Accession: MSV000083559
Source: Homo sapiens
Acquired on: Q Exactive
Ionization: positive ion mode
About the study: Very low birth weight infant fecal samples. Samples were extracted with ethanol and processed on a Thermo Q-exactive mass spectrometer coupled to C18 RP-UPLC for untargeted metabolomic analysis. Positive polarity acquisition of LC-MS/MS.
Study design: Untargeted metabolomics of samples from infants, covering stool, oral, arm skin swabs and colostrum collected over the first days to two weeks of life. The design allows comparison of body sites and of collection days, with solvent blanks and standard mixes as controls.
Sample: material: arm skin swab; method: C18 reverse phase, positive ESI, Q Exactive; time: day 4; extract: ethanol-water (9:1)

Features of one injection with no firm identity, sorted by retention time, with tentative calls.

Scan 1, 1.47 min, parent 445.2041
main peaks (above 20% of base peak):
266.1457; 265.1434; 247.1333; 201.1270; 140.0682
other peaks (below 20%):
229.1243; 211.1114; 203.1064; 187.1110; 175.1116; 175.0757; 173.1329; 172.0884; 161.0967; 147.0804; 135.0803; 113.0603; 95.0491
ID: Fragment formulas: 265.1434 C15H21O4+, 247.1333 C15H19O3+, 203.1064 C13H15O2+, 201.1270 C14H17O+. Likely dihydrophaseic acid 4-O-glucoside, CC(C=CC1(O)C2(C)COC1(C)CC(OC1OC(CO)C(O)C(O)C1O)C2)=CC(=O)O or a close isomer (C21H32O10, [M+H]+). Class: Prenol lipids. Confidence 0.80.
Chance of each structure for C21H32O10 [M+H]+: dihydrophaseic acid 4-O-glucoside, CC(C=CC1(O)C2(C)COC1(C)CC(OC1OC(CO)C(O)C(O)C1O)C2)=CC(=O)O 80% | not listed 20%

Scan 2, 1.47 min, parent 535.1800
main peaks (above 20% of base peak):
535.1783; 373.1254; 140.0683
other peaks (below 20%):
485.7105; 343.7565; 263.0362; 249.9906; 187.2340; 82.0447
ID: Precursor loses C6H10O5 to 373.1254. Fragment formulas: 373.1254 C18H22NaO7+, 263.0362 C7H12NaO9+. Best ion formula, uncertain: C24H32NaO12+.

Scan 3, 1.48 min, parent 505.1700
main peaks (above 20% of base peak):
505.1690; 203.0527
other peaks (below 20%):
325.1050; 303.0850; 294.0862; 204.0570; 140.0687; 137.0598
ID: Precursor loses C6H12O6 to 325.1050. Peaks explained: 325.1050 C17H18NaO5+, 203.0527 C6H12NaO6+, 137.0598 C8H9O2+. [M+Na]+ of C23H30O11; a weak lead is Hovetrichoside A, COc1cc(C(CO)C(OC2OC(CO)C(O)C(O)C2O)c2ccc(O)c(OC)c2)ccc1O or something close to it. Class: Stilbenes. Confidence 0.60.
Chance of each structure for C23H30O11 [M+Na]+: Hovetrichoside A, COc1cc(C(CO)C(OC2OC(CO)C(O)C(O)C2O)c2ccc(O)c(OC)c2)ccc1O 60% | not listed 40%

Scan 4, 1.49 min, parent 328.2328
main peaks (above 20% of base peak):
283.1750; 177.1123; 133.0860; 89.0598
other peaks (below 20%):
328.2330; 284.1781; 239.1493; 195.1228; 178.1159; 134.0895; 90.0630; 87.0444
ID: Precursor loses C2H7N to 283.1750. Fragments: 283.1750 C12H27O7+, 239.1493 C10H23O6+, 195.1228 C8H19O5+, 177.1123 C8H17O4+, 133.0860 C6H13O3+, 89.0598 C4H9O2+. Tentatively CCOCCOCCOCCOCCOCCOCCO (C14H30O7, [M+NH4]+). Confidence 0.63.
Chance of each structure for C14H30O7 [M+NH4]+: CCOCCOCCOCCOCCOCCOCCO 63% | not listed 37%

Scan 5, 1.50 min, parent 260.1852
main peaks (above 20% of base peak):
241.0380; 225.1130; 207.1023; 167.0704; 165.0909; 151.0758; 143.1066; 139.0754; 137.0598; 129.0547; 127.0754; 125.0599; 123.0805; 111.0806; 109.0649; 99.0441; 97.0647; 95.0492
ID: Ion C13H26NO4+, likely [M+NH4]+ of C13H22O4; structure open. This scan alone may not settle the call. Confidence 0.76.

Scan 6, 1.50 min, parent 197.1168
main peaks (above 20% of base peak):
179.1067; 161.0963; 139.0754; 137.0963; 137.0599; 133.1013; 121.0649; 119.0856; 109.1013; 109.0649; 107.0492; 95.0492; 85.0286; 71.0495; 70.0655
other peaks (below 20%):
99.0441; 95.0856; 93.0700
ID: Precursor loses H2O to 179.1067, 2 H2O to 161.0963, C2H4O2 to 137.0963, CH2O2 + H2O to 133.1013. By mass alone: 133.1013 C10H13+, 85.0286 C4H5O2+, 71.0495 C4H7O+.

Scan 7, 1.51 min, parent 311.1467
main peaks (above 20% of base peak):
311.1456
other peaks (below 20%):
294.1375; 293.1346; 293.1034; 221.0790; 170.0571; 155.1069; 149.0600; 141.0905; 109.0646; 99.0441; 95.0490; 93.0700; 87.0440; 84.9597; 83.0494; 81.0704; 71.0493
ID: Assigned ions: 293.1346 C14H22NaO5+, 149.0600 C9H9O2+, 99.0441 C5H7O2+, 87.0440 C4H7O2+, 83.0494 C5H7O+, 71.0493 C4H7O+. Best ion formula, uncertain: C14H24NaO6+. Confidence 0.79.

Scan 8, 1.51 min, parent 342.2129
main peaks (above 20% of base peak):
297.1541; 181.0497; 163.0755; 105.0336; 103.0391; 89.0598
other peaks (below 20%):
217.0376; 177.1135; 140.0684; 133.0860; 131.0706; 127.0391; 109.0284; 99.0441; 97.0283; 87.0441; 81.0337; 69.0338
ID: Precursor loses C2H7N to 297.1541. Peaks explained: 181.0497 C9H9O4+, 163.0755 C10H11O2+, 105.0336 C7H5O+, 103.0391 C4H7O3+. Best ion formula, uncertain: C14H32NO8+. Confidence 0.67.

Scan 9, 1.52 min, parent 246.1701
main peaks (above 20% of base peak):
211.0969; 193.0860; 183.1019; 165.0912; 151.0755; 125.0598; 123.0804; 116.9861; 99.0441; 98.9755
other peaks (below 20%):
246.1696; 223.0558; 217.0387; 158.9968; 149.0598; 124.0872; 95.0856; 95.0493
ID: Peaks explained: 183.1019 C10H15O3+, 165.0912 C10H13O2+. Ion C12H24NO4+, likely [M+NH4]+ of C12H20O4; structure open. Confidence 0.78.

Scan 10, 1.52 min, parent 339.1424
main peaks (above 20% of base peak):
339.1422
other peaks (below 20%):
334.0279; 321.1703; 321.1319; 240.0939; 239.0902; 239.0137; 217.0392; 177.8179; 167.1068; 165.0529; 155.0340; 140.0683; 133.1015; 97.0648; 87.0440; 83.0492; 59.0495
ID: Precursor loses H2O to 321.1319. Best ion formula, uncertain: C15H24NaO7+. This scan alone may not settle the call. Confidence 0.76.

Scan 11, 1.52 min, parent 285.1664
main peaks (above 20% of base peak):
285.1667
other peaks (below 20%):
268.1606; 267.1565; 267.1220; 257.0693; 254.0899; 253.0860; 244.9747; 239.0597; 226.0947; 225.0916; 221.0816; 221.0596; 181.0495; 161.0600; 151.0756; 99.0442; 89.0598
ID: Precursor loses H2O to 267.1565. By mass alone: 89.0598 C4H9O2+.

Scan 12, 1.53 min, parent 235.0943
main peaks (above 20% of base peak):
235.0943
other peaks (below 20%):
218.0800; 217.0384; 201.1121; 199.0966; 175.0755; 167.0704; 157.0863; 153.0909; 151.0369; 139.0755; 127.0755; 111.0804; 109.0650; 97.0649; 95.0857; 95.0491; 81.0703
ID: Fragment formulas: 199.0966 C10H15O4+, 157.0863 C8H13O3+, 153.0909 C9H13O2+, 139.0755 C8H11O2+, 111.0804 C7H11O+, 97.0649 C6H9O+. Ion C11H16NaO4+, likely [M+Na]+ of C11H16O4; structure open. Confidence 0.90.

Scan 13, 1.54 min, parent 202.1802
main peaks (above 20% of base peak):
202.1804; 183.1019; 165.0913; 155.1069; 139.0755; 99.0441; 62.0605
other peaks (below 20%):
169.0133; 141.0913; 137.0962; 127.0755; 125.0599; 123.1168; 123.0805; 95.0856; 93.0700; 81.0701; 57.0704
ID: Fragment formulas: 123.1168 C9H15+, 99.0441 C5H7O2+, 95.0856 C7H11+, 93.0700 C7H9+, 81.0701 C6H9+, 57.0704 C4H9+. Best ion formula, uncertain: C11H24NO2+. Confidence 0.81.

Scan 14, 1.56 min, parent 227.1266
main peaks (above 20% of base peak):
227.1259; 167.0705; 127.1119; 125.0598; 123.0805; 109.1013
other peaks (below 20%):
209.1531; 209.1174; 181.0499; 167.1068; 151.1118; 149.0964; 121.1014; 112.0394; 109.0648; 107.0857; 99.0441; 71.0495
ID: Candidate ion formulas, none certain: C12H19O4+ (83% of fragment height). If C12H19O4+: fragment formulas: 167.0705 C9H11O3+, 125.0598 C7H9O2+, 109.1013 C8H13+.

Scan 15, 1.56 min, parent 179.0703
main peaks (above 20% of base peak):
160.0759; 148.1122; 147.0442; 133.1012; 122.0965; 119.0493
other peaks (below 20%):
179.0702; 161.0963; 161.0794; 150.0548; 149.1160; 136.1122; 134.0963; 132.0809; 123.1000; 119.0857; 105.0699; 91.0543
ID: Precursor loses CH4O to 147.0442, C2H4O2 to 119.0493. Main product ions: 147.0442 C9H7O2+, 119.0493 C8H7O+. Ion C10H11O3+, likely [M+H]+ of C10H10O3; structure open. Some main peaks are unassigned, so the spectrum may be mixed.

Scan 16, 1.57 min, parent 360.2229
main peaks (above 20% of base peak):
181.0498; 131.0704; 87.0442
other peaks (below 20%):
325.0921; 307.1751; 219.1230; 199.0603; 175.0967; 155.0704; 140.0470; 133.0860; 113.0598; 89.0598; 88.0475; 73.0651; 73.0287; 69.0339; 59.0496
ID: Peaks explained: 181.0498 C9H9O4+, 175.0967 C8H15O4+, 131.0704 C6H11O3+, 113.0598 C6H9O2+, 89.0598 C4H9O2+, 87.0442 C4H7O2+. Best ion formula, uncertain: C14H34NO9+. Confidence 0.58.

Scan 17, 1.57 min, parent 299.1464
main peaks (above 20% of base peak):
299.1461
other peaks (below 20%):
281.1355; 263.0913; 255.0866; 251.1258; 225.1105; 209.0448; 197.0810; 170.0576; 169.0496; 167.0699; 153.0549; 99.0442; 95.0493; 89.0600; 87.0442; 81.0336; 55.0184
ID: Precursor loses H2O to 281.1355. Ion C13H24NaO6+, likely [M+Na]+ of C13H24O6; structure open. This scan alone may not settle the call. Confidence 0.84.

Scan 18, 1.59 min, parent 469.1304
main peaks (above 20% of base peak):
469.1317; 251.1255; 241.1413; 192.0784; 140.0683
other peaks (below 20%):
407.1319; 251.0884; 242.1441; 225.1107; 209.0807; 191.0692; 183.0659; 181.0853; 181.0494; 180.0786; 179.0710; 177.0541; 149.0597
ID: Ion C19H26NaO12+, likely [M+Na]+ of C19H26O12; structure open. This scan alone may not settle the call. Confidence 0.71.
Chance of each structure for C19H26O12 [M+Na]+: COc1cc(OC2OC(COC(=O)CC(C)(O)CC(=O)O)C(O)C(O)C2O)ccc1O 26% | not listed 74%

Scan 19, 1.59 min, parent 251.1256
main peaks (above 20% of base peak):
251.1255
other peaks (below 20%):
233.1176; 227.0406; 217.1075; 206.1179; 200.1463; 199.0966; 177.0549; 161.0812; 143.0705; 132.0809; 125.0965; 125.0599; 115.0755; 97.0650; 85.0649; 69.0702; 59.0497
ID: Fragments: 199.0966 C10H15O4+, 161.0812 C7H13O4+, 143.0705 C7H11O3+, 125.0599 C7H9O2+, 97.0650 C6H9O+, 69.0702 C5H9+. Best ion formula, uncertain: C12H20NaO4+.

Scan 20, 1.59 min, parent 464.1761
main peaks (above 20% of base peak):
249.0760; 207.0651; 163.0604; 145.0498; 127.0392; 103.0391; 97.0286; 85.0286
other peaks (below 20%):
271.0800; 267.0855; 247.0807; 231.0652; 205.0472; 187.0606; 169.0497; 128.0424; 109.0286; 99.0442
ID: Fragments: 145.0498 C6H9O4+, 127.0392 C6H7O3+, 103.0391 C4H7O3+. [M+NH4]+ of C19H26O12; a weak lead is COc1cc(OC2OC(COC(=O)CC(C)(O)CC(=O)O)C(O)C(O)C2O)ccc1O or something close to it. Confidence 0.51.
Chance of each structure for C19H26O12 [M+NH4]+: COc1cc(OC2OC(COC(=O)CC(C)(O)CC(=O)O)C(O)C(O)C2O)ccc1O 28% | not listed 72%

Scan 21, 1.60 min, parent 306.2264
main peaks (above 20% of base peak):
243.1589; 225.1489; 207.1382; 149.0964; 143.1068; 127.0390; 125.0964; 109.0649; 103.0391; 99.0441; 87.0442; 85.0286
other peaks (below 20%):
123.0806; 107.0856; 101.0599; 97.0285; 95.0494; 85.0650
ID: Peaks explained: 225.1489 C13H21O3+, 143.1068 C8H15O2+, 87.0442 C4H7O2+. Ion C15H32NO5+, likely [M+NH4]+ of C15H28O5; structure open. Confidence 0.75.

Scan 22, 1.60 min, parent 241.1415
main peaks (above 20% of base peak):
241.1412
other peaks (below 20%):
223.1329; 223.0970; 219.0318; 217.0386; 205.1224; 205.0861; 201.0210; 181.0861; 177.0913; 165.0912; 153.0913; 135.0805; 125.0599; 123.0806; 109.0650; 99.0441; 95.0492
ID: Ion C11H22NaO4+, likely [M+Na]+ of C11H22O4; structure open. This ion alone may not settle the call. Confidence 0.76.

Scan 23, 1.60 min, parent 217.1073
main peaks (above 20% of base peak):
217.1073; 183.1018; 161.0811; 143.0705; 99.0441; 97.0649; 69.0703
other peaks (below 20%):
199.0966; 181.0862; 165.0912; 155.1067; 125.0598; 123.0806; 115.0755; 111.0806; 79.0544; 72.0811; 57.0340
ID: Precursor loses H2O to 199.0966, 2 H2O to 181.0862. Fragments: 143.0705 C7H11O3+, 69.0703 C5H9+. Ion C10H17O5+, likely [M+H]+ of C10H16O5; structure open. Confidence 0.81.

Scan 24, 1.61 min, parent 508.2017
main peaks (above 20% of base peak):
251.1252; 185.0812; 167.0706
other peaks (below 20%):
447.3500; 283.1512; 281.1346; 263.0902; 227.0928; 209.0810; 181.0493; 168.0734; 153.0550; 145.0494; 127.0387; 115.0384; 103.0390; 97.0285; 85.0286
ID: Ion C21H34NO13+, likely [M+NH4]+ of C21H30O13; structure open. Confidence 0.90.

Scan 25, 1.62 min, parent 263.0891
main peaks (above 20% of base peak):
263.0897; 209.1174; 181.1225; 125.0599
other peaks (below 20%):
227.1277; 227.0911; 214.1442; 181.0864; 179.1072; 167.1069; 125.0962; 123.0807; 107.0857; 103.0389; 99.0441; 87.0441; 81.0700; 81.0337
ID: Fragments: 227.0911 C11H15O5+, 181.0864 C10H13O3+, 125.0599 C7H9O2+, 103.0389 C4H7O3+, 87.0441 C4H7O2+, 81.0337 C5H5O+. Best ion formula, uncertain: C12H16NaO5+. Confidence 0.78.
